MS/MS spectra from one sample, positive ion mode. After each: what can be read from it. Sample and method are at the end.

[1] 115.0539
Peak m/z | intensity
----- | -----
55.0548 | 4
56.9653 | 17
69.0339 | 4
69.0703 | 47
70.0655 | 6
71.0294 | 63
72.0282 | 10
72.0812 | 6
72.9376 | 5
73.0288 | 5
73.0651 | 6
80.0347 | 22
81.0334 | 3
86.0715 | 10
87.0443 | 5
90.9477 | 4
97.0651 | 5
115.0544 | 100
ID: Ion formula probably C9H7+. Another ion of the same compound would help confirm this. Observed at 3.1 min.

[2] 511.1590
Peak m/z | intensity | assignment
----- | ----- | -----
98.0214 | 27 | C2H5NNaO2+
170.0603 | 12 | C11H8NO+
192.0421 | 20 | C11H7NNaO+
267.0741 | 100 | 
268.0771 | 5 | 
ID: Ion formula probably C26H24N4NaO6+. (p = 0.81). Observed at 3.1 min.

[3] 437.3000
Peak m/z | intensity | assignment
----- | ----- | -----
57.0341 | 13 | C3H5O+
72.0812 | 14 | C4H10N+
81.0702 | 12 | C6H9+
93.0701 | 18 | C7H9+
114.0915 | 62 | C6H12NO+
115.0867 | 43 | C5H11N2O+
131.1181 | 65 | C6H15N2O+
157.0975 | 52 | C7H13N2O2+
171.1171 | 30 | C13H15+
199.1120 | 33 | C14H15O+
225.1646 | 13 | C17H21+
253.1588 | 16 | 
261.1099 | 42 | 
271.1692 | 44 | 
342.2428 | 12 | C22H32NO2+ loss of C2H9NO3
401.2805 | 44 | C24H37N2O3+ loss of 2 H2O
419.2910 | 100 | C24H39N2O4+ loss of H2O
437.3016 | 16 | C24H41N2O5+ precursor
ID: Likely formula C24H40N2O5 ([M+H]+, ion C24H41N2O5+). (p = 0.78). Observed at 3.1 min.

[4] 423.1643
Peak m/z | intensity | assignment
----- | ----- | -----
151.0756 | 100 | C9H11O2+
152.0788 | 4 | 
193.1225 | 4 | C12H17O2+
203.1068 | 5 | C13H15O2+
229.1225 | 11 | C15H17O2+
229.1440 | 5 | C12H21O4+
245.1173 | 5 | C15H17O3+
247.1329 | 31 | C15H19O3+
291.0859 | 7 | C15H15O6+
ID: Ion formula probably C21H27O9+. (p = 0.61). Observed at 3.1 min.
Structure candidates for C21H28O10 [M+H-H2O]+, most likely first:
  gamma-CEHC glucuronide, Cc1c(OC2OC(C(=O)O)C(O)C(O)C2O)cc2c(c1C)OC(C)(CCC(=O)O)CC2: 0.28
  something else: 0.72

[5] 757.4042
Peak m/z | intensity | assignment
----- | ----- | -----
83.0857 | 6 | C6H11+
126.0913 | 7 | C7H12NO+
166.0865 | 17 | C9H12NO2+
170.0600 | 4 | C11H8NO+
180.1020 | 10 | C10H14NO2+
303.1691 | 4 | C17H23N2O3+
345.1813 | 100 | C19H25N2O4+
346.1848 | 7 | 
470.2655 | 84 | C26H36N3O5+
471.2692 | 10 | 
595.3499 | 53 | C33H47N4O6+
596.3529 | 7 | 
757.4042 | 13 | C39H57N4O11+ precursor
ID: Ion formula probably C39H57N4O11+. (p = 0.51). Observed at 3.1 min.

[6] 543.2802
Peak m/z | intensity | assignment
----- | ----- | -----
85.0285 | 7 | C4H5O2+
95.0856 | 4 | C7H11+
107.0855 | 4 | C8H11+
141.0182 | 40 | C6H5O4+
149.1326 | 9 | C11H17+
159.0290 | 10 | C6H7O5+
161.0962 | 12 | C11H13O+
175.1118 | 6 | C12H15O+
253.1950 | 31 | C19H25+
269.1899 | 5 | C19H25O+
271.2054 | 71 | C19H27O+
272.2087 | 5 | 
283.2052 | 13 | C20H27O+
295.2051 | 15 | C21H27O+
313.2156 | 33 | C21H29O2+
331.2266 | 100 | C21H31O3+
332.2299 | 7 | 
349.2375 | 10 | C21H33O4+
ID: [M+H]+ of C27H42O11; a weak lead is Cortolone-3-glucuronide, CC12CC(OC3OC(C(=O)O)C(O)C(O)C3O)CCC1CCC1C2C(=O)CC2(C)C1CCC2(O)C(O)CO or something close to it. Class: Steroids and steroid derivatives. (p = 0.51). Observed at 3.1 min.
Structure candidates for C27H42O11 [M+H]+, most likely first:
  CC12CCC(OC3OC(C(=O)O)C(O)C(O)C3O)CC1CCC1C2C(=O)CC2(C)C1CCC2(O)C(O)CO: 0.23
  Cortolone-3-glucuronide, CC12CC(OC3OC(C(=O)O)C(O)C(O)C3O)CCC1CCC1C2C(=O)CC2(C)C1CCC2(O)C(O)CO: 0.13
  CC12CCC(O)CC1CCC1C2C(O)CC2(C)C1CCC2(O)C(=O)COC1OC(C(=O)O)C(O)C(O)C1O: 0.05
  something else: 0.59

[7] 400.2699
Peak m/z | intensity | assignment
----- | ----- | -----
60.0813 | 13 | C3H10N+
79.0545 | 4 | C6H7+
81.0701 | 8 | C6H9+
85.0286 | 7 | C4H5O2+
93.0700 | 10 | C7H9+
95.0856 | 11 | C7H11+
97.0649 | 15 | C6H9O+
105.0700 | 12 | C8H9+
119.0856 | 8 | C9H11+
121.1013 | 23 | C9H13+
133.1012 | 13 | C10H13+
135.1168 | 5 | C10H15+
144.1020 | 7 | C7H14NO2+
161.1326 | 65 | C12H17+
179.1431 | 7 | C12H19O+
197.1537 | 16 | C12H21O2+
221.1538 | 7 | C14H21O2+
400.2698 | 100 | C21H38NO6+ precursor
ID: A weak lead: CAR 14:2;O2, C21H37NO6, [M+H]+. (p = 0.59). Observed at 3.1 min.

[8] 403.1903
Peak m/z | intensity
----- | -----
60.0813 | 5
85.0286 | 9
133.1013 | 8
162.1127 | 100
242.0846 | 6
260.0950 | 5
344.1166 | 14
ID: Ion formula probably C24H28NaO4+. Another ion of the same compound would help confirm this. Some main peaks are unassigned, so the spectrum may be mixed. Observed at 3.1 min.

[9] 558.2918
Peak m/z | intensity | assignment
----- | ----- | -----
141.0183 | 14 | C6H5O4+
147.1170 | 4 | C11H15+
149.1327 | 17 | C11H17+
243.1744 | 7 | C17H23O+
269.1898 | 9 | C19H25O+
271.2051 | 6 | C19H27O+
287.2001 | 6 | C19H27O2+
293.1898 | 6 | C21H25O+
299.2002 | 8 | C20H27O2+
311.2001 | 16 | 
317.2109 | 5 | C20H29O3+
329.2112 | 47 | C21H29O3+
347.2222 | 100 | C21H31O4+
348.2255 | 8 | 
365.2327 | 16 | C21H33O5+
ID: [M+NH4]+ of C27H40O11; a weak lead is CC12CCC(OC3OC(C(=O)O)C(O)C(O)C3O)CC1CCC1C2C(=O)CC2(C)C1CCC2(O)C(=O)CO or something close to it. Class: Steroids and steroid derivatives. (p = 0.51). Observed at 3.1 min.
Structure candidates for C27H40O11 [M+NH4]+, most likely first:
  CC12CCC(OC3OC(C(=O)O)C(O)C(O)C3O)CC1CCC1C2C(=O)CC2(C)C1CCC2(O)C(=O)CO: 0.27
  CC12CCC(O)CC1CCC1C2C(=O)CC2(C)C1CCC2(O)C(=O)COC1OC(C(=O)O)C(O)C(O)C1O: 0.08
  Tetrahydroaldosterone-3-glucuronide, CC12CCC(OC3OC(C(=O)O)C(O)C(O)C3O)CC1CCC1C2C2CC3(C(O)O2)C(C(=O)CO)CCC13: 0.05
  something else: 0.60

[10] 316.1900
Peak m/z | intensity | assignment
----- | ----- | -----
79.0545 | 44 | C6H7+
81.0701 | 67 | C6H9+
85.0650 | 45 | C5H9O+
93.0700 | 66 | C7H9+
95.0856 | 64 | C7H11+
105.0700 | 41 | C8H9+
107.0857 | 42 | C8H11+
119.0857 | 76 | C9H11+
121.1014 | 53 | C9H13+
133.1013 | 44 | C10H13+
151.0755 | 46 | C9H11O2+
161.1327 | 100 | C12H17+
170.0602 | 57 | C11H8NO+
185.1326 | 38 | C14H17+
217.0806 | 55 | 
221.1538 | 46 | C14H21O2+ loss of C5H5NO
226.0859 | 39 | 
299.1672 | 62 | 
ID: Ion formula probably C19H26NO3+. (p = 0.63). Observed at 3.2 min.

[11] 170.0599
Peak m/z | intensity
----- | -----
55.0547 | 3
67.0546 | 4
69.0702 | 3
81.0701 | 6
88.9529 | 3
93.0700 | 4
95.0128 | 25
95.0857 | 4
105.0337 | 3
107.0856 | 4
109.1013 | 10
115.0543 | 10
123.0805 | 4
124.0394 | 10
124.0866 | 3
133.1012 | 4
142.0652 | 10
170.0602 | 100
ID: Ion formula C11H8NO+; adduct and structure open. This scan alone may not settle the call. Observed at 3.2 min.

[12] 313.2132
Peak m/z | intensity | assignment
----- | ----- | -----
60.0813 | 9 | C3H10N+
79.0545 | 5 | C6H7+
81.0701 | 9 | C6H9+
84.0810 | 6 | C5H10N+
85.0286 | 100 | C4H5O2+
86.0320 | 45 | 
87.0326 | 28 | 
93.0700 | 8 | C7H9+
105.0700 | 7 | C8H9+
107.0855 | 5 | C8H11+
121.1013 | 8 | C9H13+
122.1046 | 5 | 
123.1169 | 5 | C9H15+
131.0856 | 5 | C10H11+
253.1332 | 6 | 
253.1952 | 6 | 
295.2053 | 9 | 
313.2141 | 22 | C16H29N2O4+ precursor
ID: Ion formula probably C16H29N2O4+. This scan alone may not settle the call. (p = 0.58). Observed at 3.2 min.

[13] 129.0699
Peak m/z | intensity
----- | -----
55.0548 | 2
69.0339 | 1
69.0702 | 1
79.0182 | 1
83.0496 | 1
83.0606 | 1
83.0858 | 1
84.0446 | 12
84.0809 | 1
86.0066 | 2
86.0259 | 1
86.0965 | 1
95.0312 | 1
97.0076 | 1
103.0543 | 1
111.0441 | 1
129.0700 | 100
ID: Ion formula probably C10H9+. Observed at 3.2 min.

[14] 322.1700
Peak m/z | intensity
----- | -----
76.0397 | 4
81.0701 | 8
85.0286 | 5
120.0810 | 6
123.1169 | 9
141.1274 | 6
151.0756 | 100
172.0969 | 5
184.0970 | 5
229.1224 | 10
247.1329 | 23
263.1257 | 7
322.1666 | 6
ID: Fragments with one fitting formula: 123.1169 C9H15+, 120.0810 C8H10N+, 85.0286 C4H5O2+, 81.0701 C6H9+. No formula scored well. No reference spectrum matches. Observed at 3.2 min.

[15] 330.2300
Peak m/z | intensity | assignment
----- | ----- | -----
60.0813 | 21 | C3H10N+
67.0546 | 10 | C5H7+
81.0701 | 24 | C6H9+
85.0286 | 78 | C4H5O2+
103.0390 | 11 | C4H7O3+
109.1012 | 4 | C8H13+
123.1169 | 37 | C9H15+
133.1013 | 4 | C10H13+
141.1274 | 18 | C9H17O+
144.1021 | 6 | C7H14NO2+
151.1120 | 5 | C10H15O+
271.1537 | 6 | C14H23O5+ loss of C3H9N
295.2056 | 3 | 
313.2157 | 4 | 
330.2274 | 100 | C17H32NO5+ precursor
ID: A weak lead: CAR 10:1;O, C17H31NO5, [M+H]+. (p = 0.51). Observed at 3.2 min.

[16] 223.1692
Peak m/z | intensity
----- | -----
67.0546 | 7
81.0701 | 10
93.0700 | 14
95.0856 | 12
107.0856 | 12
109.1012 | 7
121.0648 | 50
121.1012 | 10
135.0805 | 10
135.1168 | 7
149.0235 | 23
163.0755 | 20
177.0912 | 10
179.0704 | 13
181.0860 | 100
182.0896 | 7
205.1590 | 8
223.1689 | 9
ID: Ion formula C14H23O2+; adduct and structure open. Some main peaks are unassigned, so the spectrum may be mixed. Observed at 3.2 min.

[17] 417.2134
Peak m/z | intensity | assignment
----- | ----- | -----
57.0704 | 8 | C4H9+
71.0859 | 10 | C5H11+
81.0701 | 8 | C6H9+
85.1013 | 8 | C6H13+
93.0700 | 8 | C7H9+
95.0856 | 10 | C7H11+
99.0806 | 12 | C6H11O+
113.0962 | 15 | C7H13O+
121.1013 | 8 | C9H13+
139.1118 | 17 | C9H15O+
149.0235 | 100 | C8H5O3+
150.0269 | 18 | 
163.1480 | 7 | C12H19+
167.0342 | 8 | C8H7O4+
187.1485 | 8 | C14H19+
205.1589 | 15 | C14H21O+
223.0970 | 17 | C12H15O4+
223.1695 | 33 | C14H23O2+
ID: Ion formula probably C20H33O9+. (p = 0.81). Observed at 3.2 min.

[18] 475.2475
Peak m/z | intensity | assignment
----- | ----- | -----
60.0813 | 18 | C3H10N+
67.0547 | 4 | C5H7+
81.0701 | 9 | C6H9+
85.0286 | 100 | C4H5O2+
95.0492 | 4 | C6H7O+
109.1013 | 5 | C8H13+
122.0271 | 22 | C3H8NO2S+
123.1169 | 11 | C9H15+
130.0863 | 17 | C6H12NO2+
144.1020 | 11 | C7H14NO2+
151.1119 | 16 | C10H15O+
164.0377 | 14 | C5H10NO3S+
169.1224 | 14 | C10H17O2+
253.1434 | 36 | C14H21O4+
298.2007 | 5 | C16H28NO4+
475.2477 | 68 | C22H39N2O7S+ precursor
ID: Likely formula C22H38N2O7S ([M+H]+, ion C22H39N2O7S+). (p = 0.79). Observed at 3.2 min.
Structure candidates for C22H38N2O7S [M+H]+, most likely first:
  CCCCCC=CC(CC(=O)OC(CC(=O)[O-])C[N+](C)(C)C)SCC(NC(C)=O)C(=O)O (in silico): 0.15
  something else: 0.85

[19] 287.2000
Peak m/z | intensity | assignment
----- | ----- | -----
85.0286 | 100 | C4H5O2+
105.0700 | 15 | C8H9+
107.0493 | 14 | C7H7O+
111.0442 | 22 | C6H7O2+
116.0707 | 26 | 
129.0548 | 57 | 
130.0499 | 29 | 
131.0536 | 18 | 
131.0856 | 16 | C10H11+
133.0650 | 14 | C9H9O+
145.1014 | 17 | C11H13+
147.0769 | 13 | 
191.1069 | 27 | C12H15O2+ loss of C7H12
215.1072 | 13 | C14H15O2+ loss of C5H12
233.1174 | 22 | 
251.1278 | 36 | 
269.1894 | 22 | C19H25O+ loss of H2O
287.2007 | 59 | C19H27O2+ precursor
ID: Ion formula probably C19H27O2+. This scan alone may not settle the call. (p = 0.82). Observed at 3.2 min.
Structure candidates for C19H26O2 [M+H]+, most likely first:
  CC12C=CCC1C1CC(=O)C3CC(=O)CCC3(C)C1CC2: 0.04
  CC12CCC3C(CCC4=CCCCC43C)C1C(=O)C(=O)C2: 0.03
  CC12CCC3C(CCC4CC=CCC43C)C1CC(=O)C2=O (in silico): 0.03
  something else: 0.90

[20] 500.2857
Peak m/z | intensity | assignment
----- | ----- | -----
81.0701 | 5 | C6H9+
97.0649 | 8 | C6H9O+
141.0183 | 26 | C6H5O4+
145.1012 | 5 | C11H13+
159.1170 | 5 | C12H15+
161.1327 | 5 | C12H17+
171.1170 | 10 | C13H15+
175.1484 | 6 | C13H19+
197.1326 | 8 | C15H17+
211.1484 | 5 | C16H19+
213.1641 | 13 | C16H21+
253.1953 | 61 | C19H25+
254.1986 | 5 | 
271.2057 | 100 | C19H27O+
272.2090 | 8 | 
289.2161 | 24 | C19H29O2+
307.2263 | 5 | C19H31O3+
447.2382 | 13 | C25H35O7+ loss of 2 H2O + NH3
ID: [M+NH4]+ of C25H38O9; a weak lead is 11-beta-hydroxyandrosterone-3-glucuronide, CC12CC(O)C3C(CCC4CC(OC5OC(C(=O)O)C(O)C(O)C5O)CCC43C)C1CCC2=O or something close to it. (p = 0.51). Observed at 3.2 min.
Structure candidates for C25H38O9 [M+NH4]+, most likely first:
  11-beta-hydroxyandrosterone-3-glucuronide, CC12CC(O)C3C(CCC4CC(OC5OC(C(=O)O)C(O)C(O)C5O)CCC43C)C1CCC2=O: 0.41
  CC12CCC3C(CCC4CC(OC5OC(C(=O)O)C(O)C(O)C5O)CC(O)C43C)C1CCC2=O: 0.07
  something else: 0.52

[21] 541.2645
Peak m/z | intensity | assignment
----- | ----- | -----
141.0183 | 8 | C6H5O4+
149.1326 | 16 | C11H17+
175.1119 | 5 | C12H15O+
225.1640 | 7 | C17H21+
243.1744 | 9 | C17H23O+
253.1952 | 6 | C19H25+
269.1898 | 14 | C19H25O+
271.2052 | 10 | C19H27O+
283.2054 | 6 | C20H27O+
293.1895 | 8 | C21H25O+
299.2001 | 14 | C20H27O2+
311.2000 | 28 | C21H27O2+
317.2112 | 8 | C20H29O3+
329.2111 | 82 | C21H29O3+
330.2146 | 7 | 
347.2221 | 100 | C21H31O4+
348.2254 | 8 | 
365.2325 | 12 | C21H33O5+
ID: [M+H]+ of C27H40O11; a weak lead is CC12CCC(OC3OC(C(=O)O)C(O)C(O)C3O)CC1CCC1C2C(=O)CC2(C)C1CCC2(O)C(=O)CO or something close to it. Class: Steroids and steroid derivatives. (p = 0.52). Observed at 3.2 min.
Structure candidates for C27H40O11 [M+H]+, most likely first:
  CC12CCC(OC3OC(C(=O)O)C(O)C(O)C3O)CC1CCC1C2C(=O)CC2(C)C1CCC2(O)C(=O)CO: 0.33
  CC12CCC(O)CC1CCC1C2C(=O)CC2(C)C1CCC2(O)C(=O)COC1OC(C(=O)O)C(O)C(O)C1O: 0.23
  something else: 0.44

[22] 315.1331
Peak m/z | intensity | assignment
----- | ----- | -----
134.0603 | 4 | C8H8NO+
152.0708 | 6 | C8H10NO2+
199.1236 | 5 | C13H15N2+
227.1182 | 100 | C14H15N2O+ loss of C3H4O3
228.1219 | 7 | 
241.1339 | 5 | C15H17N2O+ loss of C2H2O3
253.1336 | 12 | C16H17N2O+ loss of CH2O3
255.1129 | 52 | C15H15N2O2+ loss of C2H4O2
256.1166 | 5 | 
269.1284 | 45 | C16H17N2O2+ loss of CH2O2
287.1388 | 51 | C16H19N2O3+ loss of CO
297.1231 | 30 | C17H17N2O3+ loss of H2O
315.1335 | 11 | C17H19N2O4+ precursor
ID: Likely formula C17H18N2O4 ([M+H]+, ion C17H19N2O4+). Class: Tetrapyrroles and derivatives. (p = 0.80). Observed at 3.3 min.
Structure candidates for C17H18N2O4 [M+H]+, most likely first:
  C=CC1=C(C)C(=O)NC1=Cc1[nH]c(C=O)c(CCC(=O)O)c1C: 0.27
  C=CC1=C(C)C(=Cc2[nH]c(C=O)c(CCC(=O)O)c2C)NC1=O: 0.06
  something else: 0.67

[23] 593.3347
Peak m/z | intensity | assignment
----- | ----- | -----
285.1595 | 6 | C17H21N2O2+
343.1658 | 41 | C19H23N2O4+
344.1734 | 100 | C19H24N2O4+•
345.1771 | 10 | 
468.2495 | 12 | C26H34N3O5+
469.2565 | 7 | 
593.3341 | 28 | C33H45N4O6+ precursor
ID: Likely formula C33H44N4O6 ([M+H]+, ion C33H45N4O6+). (p = 0.74). Observed at 3.3 min.
Structure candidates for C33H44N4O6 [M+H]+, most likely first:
  CCC1=C(C)C(Cc2[nH]c(C=C3N=C(CC4NC(=O)C(C)C4CC)C(C)=C3CCC(=O)O)c(CCC(=O)O)c2C)NC1=O (in silico): 0.16
  something else: 0.84

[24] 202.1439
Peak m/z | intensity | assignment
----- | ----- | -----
114.1278 | 100 | C7H16N+ loss of C3H4O3
156.1385 | 12 | C9H18NO+ loss of CH2O2
160.1334 | 15 | C8H18NO2+ loss of C2H2O
ID: Likely N-Acetylaminooctanoic acid, CCCCCCC(NC(C)=O)C(=O)O (C10H19NO3, [M+H]+). (p = 0.73). Observed at 3.3 min.
Structure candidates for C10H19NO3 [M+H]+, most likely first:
  N-Acetylaminooctanoic acid, CCCCCCC(NC(C)=O)C(=O)O: 0.73
  something else: 0.27

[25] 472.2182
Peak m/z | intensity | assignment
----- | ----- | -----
165.0912 | 100 | C10H13O2+
166.0946 | 4 | 
261.1485 | 13 | C16H21O3+
279.1589 | 14 | C16H23O4+
ID: [M+NH4]+ of C22H30O10; probably alpha-CEHC glucuronide, Cc1c(C)c2c(c(C)c1OC1OC(C(=O)O)C(O)C(O)C1O)CCC(C)(CCC(=O)O)O2 or a near isomer. Class: Organooxygen compounds. (p = 0.86). Observed at 3.3 min.
Structure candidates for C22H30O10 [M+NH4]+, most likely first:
  alpha-CEHC glucuronide, Cc1c(C)c2c(c(C)c1OC1OC(C(=O)O)C(O)C(O)C1O)CCC(C)(CCC(=O)O)O2: 0.36
  something else: 0.64

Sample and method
Organism or sample type: Homo sapiens
Instrument: Q Exactive
Sample: clinical group: healthy; method: C18 positive ESI, Q Exactive; material: urine; extract: methanol
Project: Amerindians UrbanizationGradient
MassIVE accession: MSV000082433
